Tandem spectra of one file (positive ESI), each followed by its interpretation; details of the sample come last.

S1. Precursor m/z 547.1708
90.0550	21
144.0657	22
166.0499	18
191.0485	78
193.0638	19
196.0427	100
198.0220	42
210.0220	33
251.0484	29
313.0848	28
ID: Ion formula probably C21H31N4O11S+. Observed at 110 s.
Fragment ions: 90.0550: C3H8NO2+; 144.0657: C6H10NO3+; 166.0499: C8H8NO3+; 196.0427: C9H10NO2S+; 198.0220: C8H8NO3S+; 210.0220: C9H8NO3S+; 313.0848: C13H17N2O5S+

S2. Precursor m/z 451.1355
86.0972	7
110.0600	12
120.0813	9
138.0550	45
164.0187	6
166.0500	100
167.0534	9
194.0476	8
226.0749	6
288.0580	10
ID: Ion formula probably C20H23N2O10+. Observed at 113 s.
Possible structures for C10H11NO5 [2M+H]+ (probability): HDMBOA, COc1ccc2c(c1)OC(O)C(=O)N2OC (30%); 4-hydroxy-2,7-dimethoxy-1,4-benzoxazin-3-one, COc1ccc2c(c1)OC(OC)C(=O)N2O (14%); something else (56%)
Fragment ions: 86.0972: C5H12N+; 110.0600: C6H8NO+; 120.0813: C8H10N+; 138.0550: C7H8NO2+; 164.0187: C4H6NO6+; 166.0500: C8H8NO3+

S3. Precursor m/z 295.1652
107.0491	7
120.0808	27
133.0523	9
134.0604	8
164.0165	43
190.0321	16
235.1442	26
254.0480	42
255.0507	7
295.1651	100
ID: Ion formula probably C15H23N2O4+. Observed at 113 s.

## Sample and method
Source: Zea mays
Acquired on: Q-Exactive
Study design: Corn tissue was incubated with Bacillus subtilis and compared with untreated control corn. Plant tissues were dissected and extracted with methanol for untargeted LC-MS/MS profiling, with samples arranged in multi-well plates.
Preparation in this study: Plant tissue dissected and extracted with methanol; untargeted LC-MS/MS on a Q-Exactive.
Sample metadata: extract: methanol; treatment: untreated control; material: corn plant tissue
Project: Corn-Bacillus Interaction V
